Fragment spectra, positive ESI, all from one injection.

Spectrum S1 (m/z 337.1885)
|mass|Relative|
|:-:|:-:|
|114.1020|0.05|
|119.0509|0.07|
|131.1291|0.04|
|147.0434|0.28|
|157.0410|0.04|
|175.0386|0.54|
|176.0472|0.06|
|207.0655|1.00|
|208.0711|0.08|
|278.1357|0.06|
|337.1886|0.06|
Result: Tentatively Sinapoylagmatine, COc1cc(C=CC(=O)NCCCCN=C(N)N)cc(OC)c1O (C16H24N4O4, [M+H]+). Class: Cinnamic acids and derivatives. Observed at 200 s.
Ranked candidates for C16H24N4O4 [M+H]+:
- 66% Sinapoylagmatine, COc1cc(C=CC(=O)NCCCCN=C(N)N)cc(OC)c1O
- 34% not listed

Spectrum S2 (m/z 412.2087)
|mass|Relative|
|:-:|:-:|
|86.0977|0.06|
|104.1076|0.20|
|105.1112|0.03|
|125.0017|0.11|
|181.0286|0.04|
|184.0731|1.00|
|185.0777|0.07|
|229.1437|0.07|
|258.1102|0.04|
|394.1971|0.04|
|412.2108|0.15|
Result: Tentatively the lipid LPC 9:1;O (C17H34NO8P, [M+H]+). Observed at 212 s.

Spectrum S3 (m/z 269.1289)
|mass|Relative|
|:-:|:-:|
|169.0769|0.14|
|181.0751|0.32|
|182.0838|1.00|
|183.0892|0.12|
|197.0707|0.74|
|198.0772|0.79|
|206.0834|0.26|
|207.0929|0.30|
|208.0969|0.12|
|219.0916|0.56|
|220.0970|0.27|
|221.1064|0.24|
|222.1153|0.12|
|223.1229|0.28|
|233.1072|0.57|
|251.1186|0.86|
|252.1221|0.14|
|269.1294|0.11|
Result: [M+H]+ of C16H16N2O2; a weak lead is 5-(9H-pyrido[3,4-b]indol-1-yl)pent-2-ene-1,5-diol, OCC=CCC(O)c1nccc2c1[nH]c1ccccc12 or something close to it. Observed at 214 s.
Ranked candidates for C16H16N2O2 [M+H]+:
- 40% 5-(9H-pyrido[3,4-b]indol-1-yl)pent-2-ene-1,5-diol, OCC=CCC(O)c1nccc2c1[nH]c1ccccc12
- 8% [(2R,5S)-5-(9H-pyrido[3,4-b]indol-1-yl)oxolan-2-yl]methanol, OCC1CCC(c2nccc3c2[nH]c2ccccc23)O1
- 4% C=C(CO)CC(O)c1nccc2c1[nH]c1ccccc12 (in silico)
- 48% not listed

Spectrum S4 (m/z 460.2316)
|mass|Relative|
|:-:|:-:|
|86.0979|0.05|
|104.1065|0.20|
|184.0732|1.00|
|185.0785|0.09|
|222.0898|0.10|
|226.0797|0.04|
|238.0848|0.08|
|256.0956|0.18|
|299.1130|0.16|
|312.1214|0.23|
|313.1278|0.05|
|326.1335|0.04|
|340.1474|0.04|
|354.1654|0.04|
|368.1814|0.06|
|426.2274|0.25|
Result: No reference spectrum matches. Formula candidates: C23H35NNaO7+ 0.12. Low-mass fragments fit 104.1065 C5H14NO+. Commonly read as 104.1065 (choline), though other structures fit. Observed at 226 s.

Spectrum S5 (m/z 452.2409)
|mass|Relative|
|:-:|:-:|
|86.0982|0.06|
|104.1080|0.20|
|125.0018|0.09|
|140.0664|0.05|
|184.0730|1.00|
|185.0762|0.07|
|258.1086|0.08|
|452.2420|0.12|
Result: Tentatively the lipid LPC 12:2;O (C20H38NO8P, [M+H]+). Observed at 264 s.

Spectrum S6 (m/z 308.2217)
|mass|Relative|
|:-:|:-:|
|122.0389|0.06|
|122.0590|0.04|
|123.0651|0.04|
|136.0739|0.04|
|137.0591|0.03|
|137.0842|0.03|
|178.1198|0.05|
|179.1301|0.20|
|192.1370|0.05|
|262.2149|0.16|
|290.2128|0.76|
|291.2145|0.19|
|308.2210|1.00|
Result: Best ion formula, uncertain: C18H30NO3+. This spectrum alone may not be enough to confirm it. Observed at 284 s.

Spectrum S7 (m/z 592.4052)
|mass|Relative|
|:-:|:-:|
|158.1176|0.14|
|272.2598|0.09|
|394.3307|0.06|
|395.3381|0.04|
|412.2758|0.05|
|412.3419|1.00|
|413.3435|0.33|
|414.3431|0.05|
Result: Best ion formula, uncertain: C30H58NO10+. Observed at 414 s.

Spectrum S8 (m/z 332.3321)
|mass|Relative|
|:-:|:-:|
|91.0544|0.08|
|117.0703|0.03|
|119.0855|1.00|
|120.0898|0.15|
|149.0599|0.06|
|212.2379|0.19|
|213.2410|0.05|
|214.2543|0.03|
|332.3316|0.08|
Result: Likely dodecyl-[(4-ethylphenyl)methyl]-dimethylazanium, CCCCCCCCCCCC[N+](C)(C)Cc1ccc(CC)cc1 or a close isomer (C23H42N, [M]+). Class: Benzene and substituted derivatives. Observed at 447 s.
Ranked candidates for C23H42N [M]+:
- 72% dodecyl-[(4-ethylphenyl)methyl]-dimethylazanium, CCCCCCCCCCCC[N+](C)(C)Cc1ccc(CC)cc1
- 28% not listed

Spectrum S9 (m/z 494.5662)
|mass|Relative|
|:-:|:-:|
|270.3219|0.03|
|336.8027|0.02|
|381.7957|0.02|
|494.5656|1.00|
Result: Best ion formula, uncertain: C34H72N+. Observed at 628 s.

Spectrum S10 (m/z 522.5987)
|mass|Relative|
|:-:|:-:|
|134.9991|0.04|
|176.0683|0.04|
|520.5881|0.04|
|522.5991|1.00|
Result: Best ion formula, uncertain: C36H76N+. Observed at 722 s.

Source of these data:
Source given for the study: food metagenome
Mass spectrometer: maXis
Study design: A test dataset of diverse food samples (plant, meat, dairy, fish, processed foods) analysed by untargeted LC-MS/MS for a food ontology and metabolomics workshop. Each run is a different food item; no experimental intervention is designed.
Preparation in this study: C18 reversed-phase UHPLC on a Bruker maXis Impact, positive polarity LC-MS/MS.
Method: maXis Impact C18 RP-UHPLC positive mode
Material: sourdough loaf (Whole foods)
Setting: food
Data set: GFOP CMI workshop test data
MassIVE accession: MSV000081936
